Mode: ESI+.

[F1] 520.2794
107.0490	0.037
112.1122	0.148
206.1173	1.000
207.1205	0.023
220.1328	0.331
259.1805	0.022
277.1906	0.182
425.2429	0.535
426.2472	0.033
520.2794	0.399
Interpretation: Tentative formulas, best first: C30H38N3O5+, score 0.51. The first would be C30H37N3O5 as [M+H]+. Assuming C30H38N3O5+: main product ions: 425.2429 C25H33N2O4+, 277.1906 C16H25N2O2+, 220.1328 C13H18NO2+, 206.1173 C12H16NO2+, 112.1122 C7H14N+. RT = 503 s

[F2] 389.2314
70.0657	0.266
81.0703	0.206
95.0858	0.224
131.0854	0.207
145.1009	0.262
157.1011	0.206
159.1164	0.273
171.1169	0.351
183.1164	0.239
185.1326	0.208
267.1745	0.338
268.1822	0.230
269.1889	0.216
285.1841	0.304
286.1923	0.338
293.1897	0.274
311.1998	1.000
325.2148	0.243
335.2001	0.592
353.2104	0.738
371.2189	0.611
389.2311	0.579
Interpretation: Precursor loses 2 H2O to 353.2104, 3 H2O to 335.2001. Low-mass fragments fit 171.1169 C13H15+, 159.1164 C12H15+, 157.1011 C12H13+, 145.1009 C11H13+, 131.0854 C10H11+, 95.0858 C7H11+, 81.0703 C6H9+. RT = 507 s

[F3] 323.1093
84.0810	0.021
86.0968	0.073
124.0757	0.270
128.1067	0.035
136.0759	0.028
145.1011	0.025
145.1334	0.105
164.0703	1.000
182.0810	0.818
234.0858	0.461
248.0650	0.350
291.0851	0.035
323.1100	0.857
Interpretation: Best ion formula, uncertain: C14H20NaO7+. Another ion of the same compound would help confirm this. Much of the strong signal is not assigned to this ion. RT = 506 s

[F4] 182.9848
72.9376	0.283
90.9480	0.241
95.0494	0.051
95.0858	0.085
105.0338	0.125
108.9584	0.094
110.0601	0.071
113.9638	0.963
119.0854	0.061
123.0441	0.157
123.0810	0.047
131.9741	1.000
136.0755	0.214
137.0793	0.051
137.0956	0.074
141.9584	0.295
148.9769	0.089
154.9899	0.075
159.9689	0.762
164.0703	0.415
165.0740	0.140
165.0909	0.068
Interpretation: No annotation. RT = 506 s

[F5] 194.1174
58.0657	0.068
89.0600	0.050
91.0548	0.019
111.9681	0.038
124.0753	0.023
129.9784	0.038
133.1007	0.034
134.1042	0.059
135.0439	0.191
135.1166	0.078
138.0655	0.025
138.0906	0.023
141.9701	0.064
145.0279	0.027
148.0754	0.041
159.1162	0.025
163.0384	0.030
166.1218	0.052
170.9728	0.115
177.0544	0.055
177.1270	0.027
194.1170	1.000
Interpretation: C11H16NO2+; most likely C11H15NO2 as [M+H]+. No structure assigned. RT = 508 s.
Peak formulas, by exact mass: 194.1170 = C11H16NO2+ (precursor); 166.1218 = C10H16NO+ (CO lost); 148.0754 = C9H10NO+ (C2H6O lost); 138.0906 = C8H12NO+ (C3H4O lost); 135.1166 = C10H15+ (CHNO2 lost); 135.0439 = C8H7O2+ (C3H9N lost); 133.1007 = C10H13+ (CH3NO2 lost); 124.0753 = C7H10NO+ (C4H6O lost); 91.0548 = C7H7+ (C4H9NO2 lost); 58.0657 = C3H8N+ (C8H8O2 lost)

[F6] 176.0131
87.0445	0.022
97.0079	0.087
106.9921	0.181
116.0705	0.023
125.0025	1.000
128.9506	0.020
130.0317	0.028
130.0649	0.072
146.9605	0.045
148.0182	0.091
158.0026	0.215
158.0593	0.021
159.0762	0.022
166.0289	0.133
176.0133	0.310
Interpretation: Precursor loses H2O to 158.0026. RT = 508 s

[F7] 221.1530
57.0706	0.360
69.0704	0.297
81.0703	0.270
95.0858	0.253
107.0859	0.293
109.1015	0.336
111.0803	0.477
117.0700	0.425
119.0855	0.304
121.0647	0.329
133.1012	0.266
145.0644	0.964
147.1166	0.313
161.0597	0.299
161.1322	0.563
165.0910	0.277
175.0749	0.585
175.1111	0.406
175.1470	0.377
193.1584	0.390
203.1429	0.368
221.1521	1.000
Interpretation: C14H21O2+; most likely C14H20O2 as [M+H]+. No structure assigned. RT = 504 s.
Peak formulas, by exact mass: 221.1521 = C14H21O2+ (precursor); 203.1429 = C14H19O+ (H2O lost); 193.1584 = C13H21O+ (CO lost); 175.1111 = C12H15O+ (C2H6O lost); 165.0910 = C10H13O2+ (C4H8 lost); 161.1322 = C12H17+ (C2H4O2 lost); 147.1166 = C11H15+ (C3H6O2 lost); 133.1012 = C10H13+ (C4H8O2 lost); 121.0647 = C8H9O+ (C6H12O lost); 119.0855 = C9H11+ (C5H10O2 lost); 117.0700 = C9H9+ (C5H12O2 lost); 111.0803 = C7H11O+ (C7H10O lost); 109.1015 = C8H13+ (C6H8O2 lost); 107.0859 = C8H11+ (C6H10O2 lost); 95.0858 = C7H11+ (C7H10O2 lost); 81.0703 = C6H9+ (C8H12O2 lost); 69.0704 = C5H9+ (C9H12O2 lost); 57.0706 = C4H9+ (C10H12O2 lost)

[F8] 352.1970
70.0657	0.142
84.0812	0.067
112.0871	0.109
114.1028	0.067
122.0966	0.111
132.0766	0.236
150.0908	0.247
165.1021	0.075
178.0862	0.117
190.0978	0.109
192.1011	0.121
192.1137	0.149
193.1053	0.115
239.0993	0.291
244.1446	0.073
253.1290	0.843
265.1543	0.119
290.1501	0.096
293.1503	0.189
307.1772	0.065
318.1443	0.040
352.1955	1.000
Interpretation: Low-mass fragments fit 165.1021 C9H13N2O+, 150.0908 C9H12NO+, 122.0966 C8H12N+, 114.1028 C5H12N3+, 112.0871 C5H10N3+, 84.0812 C5H10N+. RT = 505 s

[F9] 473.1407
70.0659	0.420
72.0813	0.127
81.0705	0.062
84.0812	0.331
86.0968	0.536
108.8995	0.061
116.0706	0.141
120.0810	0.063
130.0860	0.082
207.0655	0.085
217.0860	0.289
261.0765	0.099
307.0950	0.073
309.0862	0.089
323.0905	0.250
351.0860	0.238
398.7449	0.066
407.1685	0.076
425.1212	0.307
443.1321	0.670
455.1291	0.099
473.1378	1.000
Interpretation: Precursor loses CH2O to 443.1321. Low-mass fragments fit 130.0860 C6H12NO2+, 120.0810 C8H10N+, 116.0706 C5H10NO2+, 86.0968 C5H12N+, 84.0812 C5H10N+. Possible markers: 86.0968 (leucine or isoleucine immonium), 84.0812 (lysine or pipecolate immonium). RT = 502 s

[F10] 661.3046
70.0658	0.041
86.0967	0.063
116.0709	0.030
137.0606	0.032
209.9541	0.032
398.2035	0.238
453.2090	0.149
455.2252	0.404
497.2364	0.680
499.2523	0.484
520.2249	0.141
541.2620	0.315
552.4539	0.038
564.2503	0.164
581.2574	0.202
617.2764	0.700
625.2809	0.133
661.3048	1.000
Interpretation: Best ion formula, uncertain: C30H46N4NaO11+. RT = 506 s.
Peak formulas, by exact mass: 661.3048 = C30H46N4NaO11+ (precursor); 499.2523 = C24H36N4NaO6+ (C6H10O5 lost); 137.0606 = C8H9O2+; 116.0709 = C5H10NO2+; 86.0967 = C5H12N+; 70.0658 = C4H8N+

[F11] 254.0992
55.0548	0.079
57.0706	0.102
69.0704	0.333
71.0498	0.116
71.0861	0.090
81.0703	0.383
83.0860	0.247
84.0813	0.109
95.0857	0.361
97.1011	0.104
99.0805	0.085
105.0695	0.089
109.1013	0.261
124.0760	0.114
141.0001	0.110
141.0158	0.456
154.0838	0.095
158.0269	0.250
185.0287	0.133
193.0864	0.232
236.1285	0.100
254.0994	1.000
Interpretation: Low-mass fragments fit 124.0760 C7H10NO+, 99.0805 C6H11O+, 97.1011 C7H13+, 95.0857 C7H11+, 81.0703 C6H9+. RT = 505 s

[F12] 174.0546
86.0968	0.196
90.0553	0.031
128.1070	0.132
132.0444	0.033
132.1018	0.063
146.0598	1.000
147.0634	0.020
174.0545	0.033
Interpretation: C10H8NO2+; most likely C10H7NO2 as [M+H]+. No structure assigned. RT = 503 s.
Structure candidates, most likely first: N-Phenylmaleimide, O=C1C=CC(=O)N1c1ccccc1 as [M+H]+ (9%); (2-oxo-2,3-dihydro-1H-indol-3-yl)acetic acid, O=C(O)CC1C(O)=Nc2ccccc21 as [M+H-H2O]+ (6%); something else (85%)
Peak formulas, by exact mass: 174.0545 = C10H8NO2+ (precursor); 146.0598 = C9H8NO+ (CO lost)

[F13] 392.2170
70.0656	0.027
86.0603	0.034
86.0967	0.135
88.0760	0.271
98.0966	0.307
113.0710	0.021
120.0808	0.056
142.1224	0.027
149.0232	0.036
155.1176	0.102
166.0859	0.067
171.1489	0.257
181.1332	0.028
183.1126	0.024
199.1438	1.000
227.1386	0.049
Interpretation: Best ion formula, uncertain: C20H30N3O5+. RT = 503 s.
Peak formulas, by exact mass: 227.1386 = C11H19N2O3+ (C9H11NO2 lost); 199.1438 = C10H19N2O2+ (C10H11NO3 lost); 171.1489 = C9H19N2O+; 166.0859 = C9H12NO2+; 155.1176 = C8H15N2O+; 120.0808 = C8H10N+; 98.0966 = C6H12N+; 88.0760 = C4H10NO+; 86.0967 = C5H12N+

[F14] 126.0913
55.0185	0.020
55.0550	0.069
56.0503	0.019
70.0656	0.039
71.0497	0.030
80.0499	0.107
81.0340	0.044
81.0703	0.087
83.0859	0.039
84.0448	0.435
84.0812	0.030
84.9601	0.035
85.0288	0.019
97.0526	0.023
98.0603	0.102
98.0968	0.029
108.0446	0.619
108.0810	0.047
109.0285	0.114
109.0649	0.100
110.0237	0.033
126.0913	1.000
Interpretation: C7H12NO+; most likely C7H11NO as [M+H]+. No structure assigned. RT = 505 s.
Peak formulas, by exact mass: 126.0913 = C7H12NO+ (precursor); 109.0649 = C7H9O+ (NH3 lost); 108.0810 = C7H10N+ (H2O lost); 98.0968 = C6H12N+ (CO lost); 98.0603 = C5H8NO+ (C2H4 lost); 84.0812 = C5H10N+ (C2H2O lost); 84.0448 = C4H6NO+ (C3H6 lost); 83.0859 = C6H11+ (HNCO lost); 81.0703 = C6H9+ (CH3NO lost); 81.0340 = C5H5O+ (C2H7N lost); 80.0499 = C5H6N+ (C2H6O lost); 71.0497 = C4H7O+ (C3H5N lost); 70.0656 = C4H8N+ (C3H4O lost); 55.0550 = C4H7+ (C3H5NO lost)

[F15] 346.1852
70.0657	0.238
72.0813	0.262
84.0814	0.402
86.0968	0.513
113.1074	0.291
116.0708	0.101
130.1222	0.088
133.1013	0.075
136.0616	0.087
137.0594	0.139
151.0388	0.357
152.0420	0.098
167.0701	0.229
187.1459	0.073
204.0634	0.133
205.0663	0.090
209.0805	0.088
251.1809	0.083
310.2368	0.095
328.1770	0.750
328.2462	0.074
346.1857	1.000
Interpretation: Best ion formula, uncertain: C16H28NO7+. RT = 507 s.
Peak formulas, by exact mass: 346.1857 = C16H28NO7+ (precursor); 167.0701 = C9H11O3+ (C7H17NO4 lost); 151.0388 = C8H7O3+ (C8H21NO4 lost); 137.0594 = C8H9O2+; 133.1013 = C10H13+; 130.1222 = C7H16NO+; 116.0708 = C5H10NO2+; 86.0968 = C5H12N+; 84.0814 = C5H10N+; 72.0813 = C4H10N+; 70.0657 = C4H8N+

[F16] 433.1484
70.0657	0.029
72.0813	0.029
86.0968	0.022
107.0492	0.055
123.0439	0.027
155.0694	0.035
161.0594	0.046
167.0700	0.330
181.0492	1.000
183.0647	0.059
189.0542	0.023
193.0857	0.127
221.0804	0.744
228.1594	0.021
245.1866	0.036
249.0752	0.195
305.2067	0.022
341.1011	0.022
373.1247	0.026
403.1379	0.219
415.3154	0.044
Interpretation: C22H25O9+; most likely C22H24O9 as [M+H]+. No structure assigned. RT = 501 s.
Structure candidates, most likely first: COc1cc(C2OC(=O)C3C(c4cc(OC)c(O)c(OC)c4)OCC23)cc(OC)c1O as [M+H]+ (in silico) (8%); COc1cc(C2OC(O)C3C(c4cc(OC)c(O)c(OC)c4)OC(O)C23)cc(OC)c1O as [M+H-H2O]+ (5%); something else (87%)
Peak formulas, by exact mass: 403.1379 = C21H23O8+ (CH2O lost); 249.0752 = C13H13O5+ (C9H12O4 lost); 221.0804 = C12H13O4+; 193.0857 = C11H13O3+; 183.0647 = C9H11O4+; 181.0492 = C9H9O4+; 167.0700 = C9H11O3+; 161.0594 = C10H9O2+; 107.0492 = C7H7O+

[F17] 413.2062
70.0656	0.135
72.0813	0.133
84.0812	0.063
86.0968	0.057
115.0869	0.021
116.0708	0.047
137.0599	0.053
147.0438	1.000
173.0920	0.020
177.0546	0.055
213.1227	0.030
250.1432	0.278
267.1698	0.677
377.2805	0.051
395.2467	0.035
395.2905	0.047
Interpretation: Tentative formulas, best first: C23H29N2O5+, score 0.70. The first would be C23H28N2O5 as [M+H]+. Assuming C23H29N2O5+: main product ions: 267.1698 C14H23N2O3+, 250.1432 C14H20NO3+, 177.0546 C10H9O3+, 147.0438 C9H7O2+, 137.0599 C8H9O2+, 116.0708 C5H10NO2+, 86.0968 C5H12N+, 84.0812 C5H10N+, 72.0813 C4H10N+, 70.0656 C4H8N+. RT = 508 s

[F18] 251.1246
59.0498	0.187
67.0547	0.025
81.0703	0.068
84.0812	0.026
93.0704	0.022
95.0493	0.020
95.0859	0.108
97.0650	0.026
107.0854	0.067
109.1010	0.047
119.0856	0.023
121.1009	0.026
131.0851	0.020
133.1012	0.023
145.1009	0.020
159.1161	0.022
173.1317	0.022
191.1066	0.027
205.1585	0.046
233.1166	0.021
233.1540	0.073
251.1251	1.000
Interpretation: Low-mass fragments fit 121.1009 C9H13+, 109.1010 C8H13+, 107.0854 C8H11+, 97.0650 C6H9O+, 95.0859 C7H11+, 95.0493 C6H7O+, 84.0812 C5H10N+, 81.0703 C6H9+, 67.0547 C5H7+. RT = 502 s

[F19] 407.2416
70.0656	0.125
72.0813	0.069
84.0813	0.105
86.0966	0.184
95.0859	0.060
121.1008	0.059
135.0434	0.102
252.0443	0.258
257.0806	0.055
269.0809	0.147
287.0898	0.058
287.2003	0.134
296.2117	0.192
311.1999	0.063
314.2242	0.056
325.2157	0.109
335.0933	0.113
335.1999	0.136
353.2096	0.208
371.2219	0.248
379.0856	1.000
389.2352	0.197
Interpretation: Precursor loses 2 H2O to 371.2219, 3 H2O to 353.2096. Low-mass fragments fit 121.1008 C9H13+, 95.0859 C7H11+, 86.0966 C5H12N+, 70.0656 C4H8N+. Possible markers: 86.0966 (leucine or isoleucine immonium). RT = 501 s

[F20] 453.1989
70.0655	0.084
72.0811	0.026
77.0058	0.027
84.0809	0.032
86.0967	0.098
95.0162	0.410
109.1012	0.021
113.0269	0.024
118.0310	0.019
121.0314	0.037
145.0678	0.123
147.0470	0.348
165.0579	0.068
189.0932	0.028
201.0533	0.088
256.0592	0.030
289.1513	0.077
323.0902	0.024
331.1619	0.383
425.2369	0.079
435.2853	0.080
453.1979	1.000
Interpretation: Low-mass fragments fit 109.1012 C8H13+, 86.0967 C5H12N+, 84.0809 C5H10N+, 72.0811 C4H10N+, 70.0655 C4H8N+. Possible markers: 86.0967 (leucine or isoleucine immonium), 70.0655 (proline immonium). RT = 508 s

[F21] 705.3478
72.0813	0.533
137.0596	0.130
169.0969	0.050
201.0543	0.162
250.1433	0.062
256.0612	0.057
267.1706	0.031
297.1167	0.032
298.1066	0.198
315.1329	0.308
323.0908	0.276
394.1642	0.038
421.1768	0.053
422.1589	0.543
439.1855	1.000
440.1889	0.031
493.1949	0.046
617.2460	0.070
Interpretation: C38H49N4O9+; most likely C38H48N4O9 as [M+H]+. No structure assigned. RT = 502 s.
Peak formulas, by exact mass: 439.1855 = C24H27N2O6+; 422.1589 = C24H24NO6+; 421.1768 = C24H25N2O5+; 323.0908 = C19H15O5+; 298.1066 = C17H16NO4+; 256.0612 = C14H10NO4+; 250.1433 = C14H20NO3+; 201.0543 = C12H9O3+; 169.0969 = C8H13N2O2+; 137.0596 = C8H9O2+; 72.0813 = C4H10N+

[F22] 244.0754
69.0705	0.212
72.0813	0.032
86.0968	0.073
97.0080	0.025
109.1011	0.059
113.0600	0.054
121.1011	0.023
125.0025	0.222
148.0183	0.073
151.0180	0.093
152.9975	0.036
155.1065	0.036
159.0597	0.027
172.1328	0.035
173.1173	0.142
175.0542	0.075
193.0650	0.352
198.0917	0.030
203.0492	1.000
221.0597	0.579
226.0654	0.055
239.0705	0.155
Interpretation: Low-mass fragments fit 113.0600 C6H9O2+, 109.1011 C8H13+, 86.0968 C5H12N+. RT = 504 s

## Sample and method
Source: Mus musculus
Study design: Study of the effect of hyperoside (hyperin) on lipid metabolism in high-fat diet fed mice, using a multi-omics strategy including metabolomics, transcriptomics and gut flora analysis.
Sample: treatment: high-fat diet
Study: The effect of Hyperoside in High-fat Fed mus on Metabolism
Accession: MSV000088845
